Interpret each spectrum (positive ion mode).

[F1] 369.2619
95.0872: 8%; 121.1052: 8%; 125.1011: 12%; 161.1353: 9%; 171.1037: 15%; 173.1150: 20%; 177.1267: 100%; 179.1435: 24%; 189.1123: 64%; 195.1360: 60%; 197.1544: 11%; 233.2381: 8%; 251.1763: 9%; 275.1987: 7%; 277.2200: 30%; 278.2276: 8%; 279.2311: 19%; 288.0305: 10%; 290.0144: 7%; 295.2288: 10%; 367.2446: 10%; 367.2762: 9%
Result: Ion formula probably C21H37O5+. Estimated probability 0.57. It comes off at 6.4 min.

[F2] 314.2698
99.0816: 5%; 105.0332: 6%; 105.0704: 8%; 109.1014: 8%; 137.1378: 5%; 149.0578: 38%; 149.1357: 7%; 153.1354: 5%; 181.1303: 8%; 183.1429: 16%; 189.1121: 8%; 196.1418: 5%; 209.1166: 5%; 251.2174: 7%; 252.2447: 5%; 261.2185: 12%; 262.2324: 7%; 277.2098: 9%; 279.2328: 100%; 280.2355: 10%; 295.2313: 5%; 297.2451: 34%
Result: Peaks explained: 297.2451 C18H33O3+, 279.2328 C18H31O2+, 261.2185 C18H29O+, 105.0704 C8H9+. Likely formula C18H32O3 ([M+NH4]+, ion C18H36NO3+). Estimated probability 0.77. It comes off at 6.4 min.

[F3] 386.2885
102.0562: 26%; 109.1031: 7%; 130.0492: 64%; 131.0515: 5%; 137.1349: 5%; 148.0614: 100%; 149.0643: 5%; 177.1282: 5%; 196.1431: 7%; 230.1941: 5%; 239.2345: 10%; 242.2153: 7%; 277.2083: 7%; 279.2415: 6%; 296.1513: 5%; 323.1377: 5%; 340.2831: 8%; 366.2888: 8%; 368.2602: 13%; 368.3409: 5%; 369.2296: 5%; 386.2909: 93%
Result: Tentatively N-Palmitoyl glutamic acid, CCCCCCCCCCCCCCCC(=O)NC(CCC(=O)O)C(=O)O or a related isomer (C21H39NO5, [M+H]+). Estimated probability 0.57. It comes off at 6.4 min.
Ranked candidates for C21H39NO5 [M+H]+: N-Palmitoyl glutamic acid, CCCCCCCCCCCCCCCC(=O)NC(CCC(=O)O)C(=O)O: 0.31; not listed: 0.69

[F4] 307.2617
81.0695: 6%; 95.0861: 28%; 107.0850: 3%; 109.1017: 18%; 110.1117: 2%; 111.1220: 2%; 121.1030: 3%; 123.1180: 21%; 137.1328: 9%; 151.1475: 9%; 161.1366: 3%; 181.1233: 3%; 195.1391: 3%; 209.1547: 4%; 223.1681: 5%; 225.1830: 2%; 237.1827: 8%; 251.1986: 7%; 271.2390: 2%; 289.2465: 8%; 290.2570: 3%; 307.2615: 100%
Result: Peaks explained: 123.1180 C9H15+, 109.1017 C8H13+, 95.0861 C7H11+. Tentatively the lipid FA 20:3 (C20H34O2, [M+H]+). Estimated probability 0.52. It comes off at 6.4 min.

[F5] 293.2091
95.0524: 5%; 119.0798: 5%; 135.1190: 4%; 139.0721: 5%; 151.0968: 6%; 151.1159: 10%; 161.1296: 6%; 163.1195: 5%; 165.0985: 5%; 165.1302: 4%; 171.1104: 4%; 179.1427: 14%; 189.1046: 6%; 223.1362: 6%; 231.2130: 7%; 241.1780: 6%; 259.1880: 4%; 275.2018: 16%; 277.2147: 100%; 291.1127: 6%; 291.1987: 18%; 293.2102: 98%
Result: Fragment formulas: 275.2018 C18H27O2+, 231.2130 C17H27+, 179.1427 C12H19O+. Likely formula C18H28O3 ([M+H]+, ion C18H29O3+). It comes off at 6.5 min.

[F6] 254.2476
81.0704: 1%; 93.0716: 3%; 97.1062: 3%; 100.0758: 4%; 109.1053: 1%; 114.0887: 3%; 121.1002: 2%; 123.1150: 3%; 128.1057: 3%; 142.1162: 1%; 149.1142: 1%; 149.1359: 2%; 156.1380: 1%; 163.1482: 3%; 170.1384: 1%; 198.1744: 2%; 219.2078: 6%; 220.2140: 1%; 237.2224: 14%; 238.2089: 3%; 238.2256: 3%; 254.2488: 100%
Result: Ion formula probably C16H32NO+. Estimated probability 0.81. It comes off at 6.6 min.

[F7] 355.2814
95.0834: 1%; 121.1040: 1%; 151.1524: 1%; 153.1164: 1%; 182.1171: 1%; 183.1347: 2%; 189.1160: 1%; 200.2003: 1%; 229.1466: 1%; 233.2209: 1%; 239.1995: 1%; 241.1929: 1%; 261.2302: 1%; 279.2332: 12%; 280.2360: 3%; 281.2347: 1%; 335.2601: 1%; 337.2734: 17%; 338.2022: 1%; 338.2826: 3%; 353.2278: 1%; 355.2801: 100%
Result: Likely formula C19H40O4 ([M+Na]+, ion C19H40NaO4+). This ion alone may not settle the call. Estimated probability 0.90. It comes off at 6.6 min.

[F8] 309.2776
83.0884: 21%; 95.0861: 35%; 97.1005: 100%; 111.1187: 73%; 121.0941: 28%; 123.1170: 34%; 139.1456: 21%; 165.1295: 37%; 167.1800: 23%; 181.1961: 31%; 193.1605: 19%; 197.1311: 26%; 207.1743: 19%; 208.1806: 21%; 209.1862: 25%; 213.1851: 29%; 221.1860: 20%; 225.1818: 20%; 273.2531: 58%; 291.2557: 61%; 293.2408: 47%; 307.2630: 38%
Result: Assigned ions: 181.1961 C13H25+, 123.1170 C9H15+, 97.1005 C7H13+, 95.0861 C7H11+. Composition C20H37O2+; not identified further. It comes off at 6.6 min.

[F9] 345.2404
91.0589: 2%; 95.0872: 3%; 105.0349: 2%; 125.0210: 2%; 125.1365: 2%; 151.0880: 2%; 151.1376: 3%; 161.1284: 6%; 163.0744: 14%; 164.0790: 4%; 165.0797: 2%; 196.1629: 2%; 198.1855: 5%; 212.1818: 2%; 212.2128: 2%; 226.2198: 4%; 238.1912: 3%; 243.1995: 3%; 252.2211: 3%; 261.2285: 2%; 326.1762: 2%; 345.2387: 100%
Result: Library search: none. No confident formula. Fragments with one fitting formula: 95.0872 C7H11+. It comes off at 6.6 min.

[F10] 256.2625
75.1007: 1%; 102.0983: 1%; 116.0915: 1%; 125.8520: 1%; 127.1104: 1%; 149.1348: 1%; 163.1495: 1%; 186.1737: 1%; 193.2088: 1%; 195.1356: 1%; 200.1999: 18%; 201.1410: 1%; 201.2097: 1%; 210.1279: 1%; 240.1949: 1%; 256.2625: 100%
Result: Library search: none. Candidate ion formulas, none certain: C16H34NO+ (score 0.42, explains 38%). Losses from the precursor: C4H8 to 200.1999. It comes off at 6.7 min.

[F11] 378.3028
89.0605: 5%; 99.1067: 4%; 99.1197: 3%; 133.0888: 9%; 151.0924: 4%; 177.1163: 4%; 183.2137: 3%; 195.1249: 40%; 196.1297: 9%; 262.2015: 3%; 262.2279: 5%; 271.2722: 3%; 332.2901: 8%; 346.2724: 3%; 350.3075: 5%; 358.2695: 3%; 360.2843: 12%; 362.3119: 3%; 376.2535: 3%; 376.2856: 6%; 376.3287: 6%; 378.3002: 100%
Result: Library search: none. No confident formula. Losses from the precursor: CO to 350.3075. Fragments with one fitting formula: 89.0605 C4H9O2+. It comes off at 6.8 min.

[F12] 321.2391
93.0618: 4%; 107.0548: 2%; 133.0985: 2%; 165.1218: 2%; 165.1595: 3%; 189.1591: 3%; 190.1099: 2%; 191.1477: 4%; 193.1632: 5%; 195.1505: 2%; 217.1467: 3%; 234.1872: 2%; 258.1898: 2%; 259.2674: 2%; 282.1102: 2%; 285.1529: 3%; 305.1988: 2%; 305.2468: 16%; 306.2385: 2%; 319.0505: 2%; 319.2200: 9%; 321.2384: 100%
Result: Ion formula probably C18H34NaO3+. This ion alone may not settle the call. It comes off at 6.8 min.

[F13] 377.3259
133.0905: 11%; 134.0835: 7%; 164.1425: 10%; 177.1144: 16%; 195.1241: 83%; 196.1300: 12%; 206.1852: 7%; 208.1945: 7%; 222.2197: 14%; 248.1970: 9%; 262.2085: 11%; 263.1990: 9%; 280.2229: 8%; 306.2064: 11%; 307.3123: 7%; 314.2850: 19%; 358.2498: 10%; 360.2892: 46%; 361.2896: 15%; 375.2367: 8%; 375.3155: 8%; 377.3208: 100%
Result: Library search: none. Candidate ion formulas, none certain: C22H41N4O+ (score 0.15, explains 73%). It comes off at 6.8 min.

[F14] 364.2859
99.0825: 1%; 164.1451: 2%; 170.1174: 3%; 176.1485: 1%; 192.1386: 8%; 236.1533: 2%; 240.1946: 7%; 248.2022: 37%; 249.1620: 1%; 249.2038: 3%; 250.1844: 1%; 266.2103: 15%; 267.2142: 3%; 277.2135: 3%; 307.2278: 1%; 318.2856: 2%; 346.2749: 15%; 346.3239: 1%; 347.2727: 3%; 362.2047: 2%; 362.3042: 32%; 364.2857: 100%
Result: Ion formula probably C22H38NO3+. Estimated probability 0.57. It comes off at 6.8 min.

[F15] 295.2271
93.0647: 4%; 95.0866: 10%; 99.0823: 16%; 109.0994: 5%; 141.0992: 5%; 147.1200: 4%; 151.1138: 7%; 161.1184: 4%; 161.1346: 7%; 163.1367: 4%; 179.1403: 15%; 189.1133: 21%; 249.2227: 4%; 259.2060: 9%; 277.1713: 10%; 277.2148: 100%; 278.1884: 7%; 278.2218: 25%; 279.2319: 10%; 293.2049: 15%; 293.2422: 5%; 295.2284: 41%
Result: Fragments: 277.2148 C18H29O2+, 259.2060 C18H27O+, 161.1184 C8H17O3+, 109.0994 C8H13+, 99.0823 C6H11O+, 95.0866 C7H11+. Likely formula C18H30O3 ([M+H]+, ion C18H31O3+). Estimated probability 0.89. It comes off at 6.9 min.

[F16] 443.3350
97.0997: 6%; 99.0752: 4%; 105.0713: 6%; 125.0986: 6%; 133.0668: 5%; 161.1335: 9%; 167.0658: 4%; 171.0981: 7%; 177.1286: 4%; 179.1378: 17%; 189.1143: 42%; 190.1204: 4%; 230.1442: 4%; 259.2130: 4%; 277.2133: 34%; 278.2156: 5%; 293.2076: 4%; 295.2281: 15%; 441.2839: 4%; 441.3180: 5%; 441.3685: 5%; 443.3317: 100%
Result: Ion formula probably C23H48NaO6+. This ion alone may not settle the call. Some main peaks are unassigned, so the spectrum may be mixed. It comes off at 6.9 min.

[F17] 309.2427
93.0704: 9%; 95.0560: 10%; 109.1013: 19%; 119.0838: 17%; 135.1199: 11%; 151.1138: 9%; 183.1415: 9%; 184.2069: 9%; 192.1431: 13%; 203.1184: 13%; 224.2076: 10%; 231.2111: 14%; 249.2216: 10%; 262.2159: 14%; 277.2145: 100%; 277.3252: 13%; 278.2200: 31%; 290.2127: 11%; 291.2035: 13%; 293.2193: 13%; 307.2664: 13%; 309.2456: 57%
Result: Fragment formulas: 277.2145 C18H29O2+, 249.2216 C17H29O+, 231.2111 C17H27+, 119.0838 C9H11+, 109.1013 C8H13+, 93.0704 C7H9+. Ion formula probably C19H33O3+. Estimated probability 0.57. It comes off at 7.0 min.

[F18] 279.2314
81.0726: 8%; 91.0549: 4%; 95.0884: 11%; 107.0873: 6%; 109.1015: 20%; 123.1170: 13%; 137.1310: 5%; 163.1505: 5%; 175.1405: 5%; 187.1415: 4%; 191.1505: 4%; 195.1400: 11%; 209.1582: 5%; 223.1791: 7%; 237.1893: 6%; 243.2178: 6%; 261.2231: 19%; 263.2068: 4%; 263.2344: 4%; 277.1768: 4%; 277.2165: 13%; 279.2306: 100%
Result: Assigned ions: 261.2231 C18H29O+, 109.1015 C8H13+. Composition C18H31O2+; not identified further. It comes off at 7.0 min.

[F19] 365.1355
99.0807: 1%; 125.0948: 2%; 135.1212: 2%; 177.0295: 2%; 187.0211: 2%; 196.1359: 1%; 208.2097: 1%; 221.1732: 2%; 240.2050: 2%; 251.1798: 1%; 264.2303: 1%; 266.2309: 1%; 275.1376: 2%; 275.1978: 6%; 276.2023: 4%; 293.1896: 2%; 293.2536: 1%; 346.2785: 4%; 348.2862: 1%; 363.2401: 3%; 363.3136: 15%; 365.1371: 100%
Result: Composition C20H22NaO5+; not identified further. This ion alone may not settle the call. It comes off at 7.0 min.

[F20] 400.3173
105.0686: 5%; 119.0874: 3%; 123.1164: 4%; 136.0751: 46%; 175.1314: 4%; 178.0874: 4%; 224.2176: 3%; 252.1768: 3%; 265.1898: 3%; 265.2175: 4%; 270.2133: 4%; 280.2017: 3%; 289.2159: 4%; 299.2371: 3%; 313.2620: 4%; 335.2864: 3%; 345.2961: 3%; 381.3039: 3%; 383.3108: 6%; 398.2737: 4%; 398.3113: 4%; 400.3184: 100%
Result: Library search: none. Candidate ion formulas, none certain: C21H42N3O4+ (score 0.12, explains 74%). It comes off at 7.0 min.

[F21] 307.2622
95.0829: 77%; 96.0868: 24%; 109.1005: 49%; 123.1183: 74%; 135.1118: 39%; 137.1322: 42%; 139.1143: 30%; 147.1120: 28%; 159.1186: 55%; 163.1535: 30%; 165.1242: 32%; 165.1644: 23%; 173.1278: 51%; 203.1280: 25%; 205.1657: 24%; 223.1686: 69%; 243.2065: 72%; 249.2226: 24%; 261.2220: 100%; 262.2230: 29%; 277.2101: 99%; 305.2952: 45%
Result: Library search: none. No confident formula. Losses from the precursor: C2H6O to 261.2220. Fragments with one fitting formula: 165.1644 C12H21+, 123.1183 C9H15+. It comes off at 7.0 min.

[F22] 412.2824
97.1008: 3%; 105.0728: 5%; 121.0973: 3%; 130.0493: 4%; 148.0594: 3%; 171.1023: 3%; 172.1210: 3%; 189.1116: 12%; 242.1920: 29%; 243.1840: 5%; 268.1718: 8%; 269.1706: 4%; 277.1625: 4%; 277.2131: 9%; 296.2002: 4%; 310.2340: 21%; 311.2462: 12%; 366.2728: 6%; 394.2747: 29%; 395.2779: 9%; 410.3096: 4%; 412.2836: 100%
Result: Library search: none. No confident formula. Losses from the precursor: H2O to 394.2747. Fragments with one fitting formula: 97.1008 C7H13+. It comes off at 7.0 min.

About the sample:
Source given for the study: environmental samples
Instrument: maXis
Material: soil swab near human cadaver
Setting: semi-arid steppe facility
Treatment: cadaver decomposition
Method: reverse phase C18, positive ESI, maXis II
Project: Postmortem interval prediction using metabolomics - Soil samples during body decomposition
